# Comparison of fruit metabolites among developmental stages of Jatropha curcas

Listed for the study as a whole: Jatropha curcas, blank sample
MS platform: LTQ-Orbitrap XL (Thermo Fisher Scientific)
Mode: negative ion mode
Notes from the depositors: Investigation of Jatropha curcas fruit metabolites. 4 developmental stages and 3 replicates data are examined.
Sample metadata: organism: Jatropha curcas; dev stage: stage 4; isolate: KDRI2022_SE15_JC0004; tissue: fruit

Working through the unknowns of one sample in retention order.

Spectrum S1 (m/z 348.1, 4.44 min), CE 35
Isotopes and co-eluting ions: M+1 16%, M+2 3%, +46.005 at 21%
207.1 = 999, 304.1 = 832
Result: [M-H]- of C16H19N3O4S; a weak lead is Ampicillin, CC1(C)SC2C(NC(=O)C(N)c3ccccc3)C(=O)N2C1C(=O)O or something close to it. This scan alone may not settle the call.
Possible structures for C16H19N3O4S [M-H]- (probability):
  Ampicillin, CC1(C)SC2C(NC(=O)C(N)c3ccccc3)C(=O)N2C1C(=O)O 0.56
  CC1(C)SC2CN(NC(=O)Cc3ccccc3)C(=O)N2C1C(=O)O 0.03
  CC1(C(=O)O)CSC2C(NC(=O)C(N)c3ccccc3)C(=O)N2C1 0.03
  not listed 0.38

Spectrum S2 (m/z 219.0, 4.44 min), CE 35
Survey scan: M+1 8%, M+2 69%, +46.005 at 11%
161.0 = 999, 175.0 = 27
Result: Best ion formula, uncertain: C8H5Cl2O3-.

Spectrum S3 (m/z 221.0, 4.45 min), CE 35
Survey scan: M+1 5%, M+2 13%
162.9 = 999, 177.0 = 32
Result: Best ion formula, uncertain: C8H5Cl2O3-. The selected precursor is its M+2 isotope peak.

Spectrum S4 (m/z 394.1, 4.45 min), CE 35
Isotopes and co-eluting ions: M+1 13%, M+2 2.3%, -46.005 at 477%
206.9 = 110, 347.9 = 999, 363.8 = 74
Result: Best ion formula, uncertain: C17H20N3O6S-. This ion alone may not settle the call.

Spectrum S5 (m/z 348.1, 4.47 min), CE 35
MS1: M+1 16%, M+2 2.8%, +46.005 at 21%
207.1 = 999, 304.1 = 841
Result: [M-H]- of C16H19N3O4S; a weak lead is Ampicillin, CC1(C)SC2C(NC(=O)C(N)c3ccccc3)C(=O)N2C1C(=O)O or something close to it. This scan alone may not settle the call.
Possible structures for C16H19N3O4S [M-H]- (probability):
  Ampicillin, CC1(C)SC2C(NC(=O)C(N)c3ccccc3)C(=O)N2C1C(=O)O 0.56
  CC1(C)SC2CN(NC(=O)Cc3ccccc3)C(=O)N2C1C(=O)O 0.06
  Penicillin T, CC1(C)SC2C(NC(=O)Cc3ccc(N)cc3)C(=O)N2C1C(=O)O 0.06
  cephradine, CC1=C(C(=O)O)N2C(=O)C(NC(=O)C(N)C3=CCC=CC3)C2SC1 0.04
  not listed 0.28

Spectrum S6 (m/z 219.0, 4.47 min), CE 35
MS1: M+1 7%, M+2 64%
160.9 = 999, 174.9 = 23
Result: Best ion formula, uncertain: C8H5Cl2O3-. This scan alone may not settle the call.

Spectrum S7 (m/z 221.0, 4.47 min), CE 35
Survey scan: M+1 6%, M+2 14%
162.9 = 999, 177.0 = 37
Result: Best ion formula, uncertain: C8H5Cl2O3-. The selected precursor is its M+2 isotope peak.

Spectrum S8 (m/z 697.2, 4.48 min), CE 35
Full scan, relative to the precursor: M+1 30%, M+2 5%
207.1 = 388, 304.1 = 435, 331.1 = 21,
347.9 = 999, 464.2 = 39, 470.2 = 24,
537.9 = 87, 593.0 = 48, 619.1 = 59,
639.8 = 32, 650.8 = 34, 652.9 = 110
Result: [2M-H]- of C16H19N3O4S; a weak lead is Ampicillin, CC1(C)SC2C(NC(=O)C(N)c3ccccc3)C(=O)N2C1C(=O)O or something close to it. This ion alone may not settle the call.

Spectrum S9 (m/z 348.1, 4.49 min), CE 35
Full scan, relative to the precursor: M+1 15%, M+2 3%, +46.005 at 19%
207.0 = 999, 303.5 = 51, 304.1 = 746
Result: [M-H]- of C16H19N3O4S; a weak lead is Ampicillin, CC1(C)SC2C(NC(=O)C(N)c3ccccc3)C(=O)N2C1C(=O)O or something close to it. This scan alone may not settle the call.
Possible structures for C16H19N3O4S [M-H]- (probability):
  Ampicillin, CC1(C)SC2C(NC(=O)C(N)c3ccccc3)C(=O)N2C1C(=O)O 0.56
  CC1(C)SC2CN(NC(=O)Cc3ccccc3)C(=O)N2C1C(=O)O 0.06
  Penicillin T, CC1(C)SC2C(NC(=O)Cc3ccc(N)cc3)C(=O)N2C1C(=O)O 0.06
  cephradine, CC1=C(C(=O)O)N2C(=O)C(NC(=O)C(N)C3=CCC=CC3)C2SC1 0.04
  not listed 0.28

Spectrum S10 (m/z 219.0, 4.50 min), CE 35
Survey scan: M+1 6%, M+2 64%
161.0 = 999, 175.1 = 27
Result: Best ion formula, uncertain: C8H5Cl2O3-. This scan alone may not settle the call.

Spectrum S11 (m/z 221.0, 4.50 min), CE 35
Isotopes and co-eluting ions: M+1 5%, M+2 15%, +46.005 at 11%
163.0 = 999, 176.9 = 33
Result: Best ion formula, uncertain: C8H5Cl2O3-. The selected precursor is its M+2 isotope peak.

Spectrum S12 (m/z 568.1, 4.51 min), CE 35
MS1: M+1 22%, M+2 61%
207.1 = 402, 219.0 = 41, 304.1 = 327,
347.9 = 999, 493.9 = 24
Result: Best ion formula, uncertain: C27H20Cl2N3O7-. This scan alone may not settle the call.

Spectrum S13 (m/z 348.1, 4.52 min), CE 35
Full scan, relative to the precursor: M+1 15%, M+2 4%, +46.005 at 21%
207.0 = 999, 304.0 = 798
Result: [M-H]- of C16H19N3O4S; a weak lead is Ampicillin, CC1(C)SC2C(NC(=O)C(N)c3ccccc3)C(=O)N2C1C(=O)O or something close to it. This scan alone may not settle the call.
Possible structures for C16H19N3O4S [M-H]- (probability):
  Ampicillin, CC1(C)SC2C(NC(=O)C(N)c3ccccc3)C(=O)N2C1C(=O)O 0.56
  CC1(C)SC2CN(NC(=O)Cc3ccccc3)C(=O)N2C1C(=O)O 0.06
  Penicillin T, CC1(C)SC2C(NC(=O)Cc3ccc(N)cc3)C(=O)N2C1C(=O)O 0.06
  cephradine, CC1=C(C(=O)O)N2C(=O)C(NC(=O)C(N)C3=CCC=CC3)C2SC1 0.04
  not listed 0.28

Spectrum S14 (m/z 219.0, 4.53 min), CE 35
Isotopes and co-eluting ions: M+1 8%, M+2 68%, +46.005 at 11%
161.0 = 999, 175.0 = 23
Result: [M-H]- of C8H6Cl2O3; best candidate, uncertain: 2,4-Dichlorophenoxyacetic acid, O=C(O)COc1ccc(Cl)cc1Cl.

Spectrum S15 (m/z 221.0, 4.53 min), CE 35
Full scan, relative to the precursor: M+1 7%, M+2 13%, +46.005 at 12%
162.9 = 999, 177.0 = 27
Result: Ion formula C8H5Cl2O3-; adduct and structure open. The selected precursor is its M+2 isotope peak.

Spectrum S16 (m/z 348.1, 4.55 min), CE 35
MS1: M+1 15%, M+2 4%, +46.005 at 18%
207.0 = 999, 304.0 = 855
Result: [M-H]- of C16H19N3O4S; a weak lead is Ampicillin, CC1(C)SC2C(NC(=O)C(N)c3ccccc3)C(=O)N2C1C(=O)O or something close to it. This scan alone may not settle the call.
Possible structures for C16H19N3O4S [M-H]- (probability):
  Ampicillin, CC1(C)SC2C(NC(=O)C(N)c3ccccc3)C(=O)N2C1C(=O)O 0.56
  CC1(C)SC2CN(NC(=O)Cc3ccccc3)C(=O)N2C1C(=O)O 0.06
  Penicillin T, CC1(C)SC2C(NC(=O)Cc3ccc(N)cc3)C(=O)N2C1C(=O)O 0.06
  cephradine, CC1=C(C(=O)O)N2C(=O)C(NC(=O)C(N)C3=CCC=CC3)C2SC1 0.04
  not listed 0.28

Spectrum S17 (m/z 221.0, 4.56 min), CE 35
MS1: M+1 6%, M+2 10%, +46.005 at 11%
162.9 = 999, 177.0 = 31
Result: Best ion formula, uncertain: C8H5Cl2O3-. The selected precursor is its M+2 isotope peak.

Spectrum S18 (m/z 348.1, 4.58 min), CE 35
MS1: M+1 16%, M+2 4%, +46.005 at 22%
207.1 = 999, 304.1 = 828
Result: [M-H]- of C16H19N3O4S; a weak lead is Ampicillin, CC1(C)SC2C(NC(=O)C(N)c3ccccc3)C(=O)N2C1C(=O)O or something close to it. This scan alone may not settle the call.
Possible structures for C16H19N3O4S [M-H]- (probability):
  Ampicillin, CC1(C)SC2C(NC(=O)C(N)c3ccccc3)C(=O)N2C1C(=O)O 0.56
  CC1(C)SC2CN(NC(=O)Cc3ccccc3)C(=O)N2C1C(=O)O 0.06
  Penicillin T, CC1(C)SC2C(NC(=O)Cc3ccc(N)cc3)C(=O)N2C1C(=O)O 0.06
  cephradine, CC1=C(C(=O)O)N2C(=O)C(NC(=O)C(N)C3=CCC=CC3)C2SC1 0.04
  not listed 0.28

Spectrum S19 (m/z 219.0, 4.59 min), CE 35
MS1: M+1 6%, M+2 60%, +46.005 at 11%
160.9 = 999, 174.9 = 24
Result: Reads as inorganic or metal-containing ion.

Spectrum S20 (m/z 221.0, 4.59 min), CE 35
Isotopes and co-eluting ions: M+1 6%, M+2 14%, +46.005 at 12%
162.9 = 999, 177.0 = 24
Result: Ion formula C8H5Cl2O3-; adduct and structure open. The selected precursor is its M+2 isotope peak.

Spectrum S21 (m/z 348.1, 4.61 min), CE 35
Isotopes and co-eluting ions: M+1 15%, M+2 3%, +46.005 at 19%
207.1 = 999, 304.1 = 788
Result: Best ion formula, uncertain: C16H18N3O4S-. This scan alone may not settle the call.

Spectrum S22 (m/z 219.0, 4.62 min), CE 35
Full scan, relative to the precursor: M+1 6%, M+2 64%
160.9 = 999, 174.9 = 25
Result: Best ion formula, uncertain: C8H5Cl2O3-. This scan alone may not settle the call.
